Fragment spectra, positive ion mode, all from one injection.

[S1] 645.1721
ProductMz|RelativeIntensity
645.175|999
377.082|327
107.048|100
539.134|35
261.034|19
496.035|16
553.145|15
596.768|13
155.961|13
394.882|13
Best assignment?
Ion formula probably C29H34NaO15+. Confidence 0.50. Eluted at 122 s.
Annotated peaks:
- 645.175 = C29H34NaO15+ (precursor)
- 539.134 = C22H28NaO14+
- 377.082 = C16H18NaO9+
- 261.034 = C11H10NaO6+
- 107.048 = C7H7O+

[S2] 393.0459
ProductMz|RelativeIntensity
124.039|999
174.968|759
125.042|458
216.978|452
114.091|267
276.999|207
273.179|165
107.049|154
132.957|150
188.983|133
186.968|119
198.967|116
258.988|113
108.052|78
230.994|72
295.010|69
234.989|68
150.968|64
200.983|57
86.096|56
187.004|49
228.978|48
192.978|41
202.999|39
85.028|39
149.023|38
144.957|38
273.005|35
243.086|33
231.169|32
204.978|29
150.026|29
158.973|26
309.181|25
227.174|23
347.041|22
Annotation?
Probably not a sample metabolite as such: iron adduct ion, FeC13H21O10+. This scan alone may not settle the call. Confidence 0.80. Eluted at 128 s.

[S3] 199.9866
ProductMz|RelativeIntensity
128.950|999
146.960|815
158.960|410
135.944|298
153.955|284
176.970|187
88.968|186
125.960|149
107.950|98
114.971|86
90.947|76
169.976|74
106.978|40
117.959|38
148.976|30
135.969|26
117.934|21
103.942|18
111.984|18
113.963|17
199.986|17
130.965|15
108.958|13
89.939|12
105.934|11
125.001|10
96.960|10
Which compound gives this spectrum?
Reads as inorganic or metal-containing ion. Confidence 0.80. Eluted at 129 s.

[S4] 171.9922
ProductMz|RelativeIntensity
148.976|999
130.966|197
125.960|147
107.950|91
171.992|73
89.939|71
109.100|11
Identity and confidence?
Reads as inorganic or metal-containing ion. Confidence 0.80. Eluted at 130 s.

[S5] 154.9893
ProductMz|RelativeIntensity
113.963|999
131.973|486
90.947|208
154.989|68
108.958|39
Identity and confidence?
Reads as inorganic or metal-containing ion. Confidence 0.80. Eluted at 132 s.

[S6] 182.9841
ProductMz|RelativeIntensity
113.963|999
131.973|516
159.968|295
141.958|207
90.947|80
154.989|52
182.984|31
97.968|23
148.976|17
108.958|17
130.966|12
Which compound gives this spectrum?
Reads as inorganic or metal-containing ion. Confidence 0.80. Eluted at 133 s.

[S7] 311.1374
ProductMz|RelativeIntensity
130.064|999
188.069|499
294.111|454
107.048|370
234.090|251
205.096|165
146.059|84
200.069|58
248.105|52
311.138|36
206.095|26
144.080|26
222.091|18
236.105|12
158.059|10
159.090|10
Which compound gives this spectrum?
[M+H]+ of C18H18N2O3; a weak lead is O=C(O)C(Cc1c[nH]c2ccccc12)NCc1ccc(O)cc1 or something close to it. Confidence 0.52. Eluted at 134 s.
Candidates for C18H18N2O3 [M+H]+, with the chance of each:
- 0.31 O=C(O)C(Cc1c[nH]c2ccccc12)NCc1ccc(O)cc1
- 0.69 something else
Annotated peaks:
- 311.138 = C18H19N2O3+ (precursor)
- 294.111 = C18H16NO3+ (loss of NH3)
- 248.105 = C17H14NO+ (loss of CH5NO2)
- 234.090 = C16H12NO+ (loss of C2H7NO2)
- 205.096 = C11H13N2O2+
- 200.069 = C12H10NO2+
- 188.069 = C11H10NO2+
- 146.059 = C9H8NO+
- 130.064 = C9H8N+
- 107.048 = C7H7O+

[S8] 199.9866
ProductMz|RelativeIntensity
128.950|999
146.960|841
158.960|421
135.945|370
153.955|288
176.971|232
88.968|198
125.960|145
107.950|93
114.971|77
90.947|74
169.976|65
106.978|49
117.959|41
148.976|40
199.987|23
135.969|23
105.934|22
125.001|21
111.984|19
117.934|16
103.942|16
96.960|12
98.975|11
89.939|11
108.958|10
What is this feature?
Reads as inorganic or metal-containing ion. Confidence 0.80. Eluted at 135 s.

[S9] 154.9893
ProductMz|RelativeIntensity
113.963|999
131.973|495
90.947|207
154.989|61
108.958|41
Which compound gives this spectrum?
Reads as inorganic or metal-containing ion. Confidence 0.80. Eluted at 138 s.

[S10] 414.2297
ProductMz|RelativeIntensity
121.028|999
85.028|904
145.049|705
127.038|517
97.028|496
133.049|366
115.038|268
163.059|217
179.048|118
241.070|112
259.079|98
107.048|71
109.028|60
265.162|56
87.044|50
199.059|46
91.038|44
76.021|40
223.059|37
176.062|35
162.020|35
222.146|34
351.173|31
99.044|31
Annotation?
[M+NH4]+ of C17H32O10; a weak lead is hexyl 6-O-pentopyranosylhexopyranoside, CCCCCCOC1OC(COC2OCC(O)C(O)C2O)C(O)C(O)C1O or something close to it. Likely class: Fatty Acyls. Confidence 0.53. Eluted at 138 s.
Candidates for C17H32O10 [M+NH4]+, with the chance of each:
- 0.42 hexyl 6-O-pentopyranosylhexopyranoside, CCCCCCOC1OC(COC2OCC(O)C(O)C2O)C(O)C(O)C1O
- 0.09 1-Hexanol arabinosylglucoside, CCCCCCOC1OC(COC2OC(CO)C(O)C2O)C(O)C(O)C1O
- 0.49 something else
Annotated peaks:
- 265.162 = C12H25O6+
- 199.059 = C9H11O5+
- 179.048 = C13H7O+
- 163.059 = C6H11O5+
- 145.049 = C6H9O4+
- 133.049 = C5H9O4+
- 127.038 = C6H7O3+
- 121.028 = C7H5O2+
- 115.038 = C5H7O3+
- 109.028 = C6H5O2+
- 107.048 = C7H7O+
- 97.028 = C5H5O2+
- 91.038 = C3H7O3+
- 87.044 = C4H7O2+
- 85.028 = C4H5O2+

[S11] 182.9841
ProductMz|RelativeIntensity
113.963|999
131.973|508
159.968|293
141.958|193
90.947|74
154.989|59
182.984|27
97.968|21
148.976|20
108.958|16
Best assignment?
Reads as inorganic or metal-containing ion. Confidence 0.80. Eluted at 138 s.

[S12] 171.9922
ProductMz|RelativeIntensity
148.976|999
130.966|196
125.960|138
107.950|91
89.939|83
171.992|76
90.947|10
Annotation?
Reads as inorganic or metal-containing ion. Confidence 0.80. Eluted at 139 s.

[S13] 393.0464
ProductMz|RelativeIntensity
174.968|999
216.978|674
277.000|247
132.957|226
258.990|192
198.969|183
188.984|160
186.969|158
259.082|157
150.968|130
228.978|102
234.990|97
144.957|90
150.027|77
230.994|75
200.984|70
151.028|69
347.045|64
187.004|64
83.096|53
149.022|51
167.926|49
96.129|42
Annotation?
Probably not a sample metabolite as such: iron adduct ion, FeC13H21O10+. Confidence 0.82. Eluted at 141 s.

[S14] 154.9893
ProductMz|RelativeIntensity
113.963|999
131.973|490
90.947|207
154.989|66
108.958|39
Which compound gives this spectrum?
Reads as inorganic or metal-containing ion. Confidence 0.80. Eluted at 143 s.

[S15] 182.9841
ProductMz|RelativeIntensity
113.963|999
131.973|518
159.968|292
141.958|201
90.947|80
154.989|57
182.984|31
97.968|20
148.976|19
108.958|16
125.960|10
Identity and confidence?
Reads as inorganic or metal-containing ion. Confidence 0.80. Eluted at 144 s.

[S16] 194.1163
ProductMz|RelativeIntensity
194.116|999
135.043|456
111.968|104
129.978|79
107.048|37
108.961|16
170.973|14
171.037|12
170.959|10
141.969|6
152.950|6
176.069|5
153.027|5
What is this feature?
Ion formula C11H16NO2+; adduct and structure open. This scan alone may not settle the call. Confidence 0.98. Eluted at 145 s.
Candidates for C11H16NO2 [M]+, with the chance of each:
- 0.33 (4-carboxyphenyl)methyl-trimethylazanium, C[N+](C)(C)Cc1ccc(C(=O)O)cc1
- 0.67 something else
Annotated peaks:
- 194.116 = C11H16NO2+ (precursor)
- 135.043 = C8H7O2+ (loss of C3H9N)
- 107.048 = C7H7O+ (loss of C4H9NO)

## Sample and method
Source: Cucumis melo
Acquired on: Q Exactive
Material: seed radicle
Treatment: TasA
Project: Bacterized roots 3 (missing samples)
Accession: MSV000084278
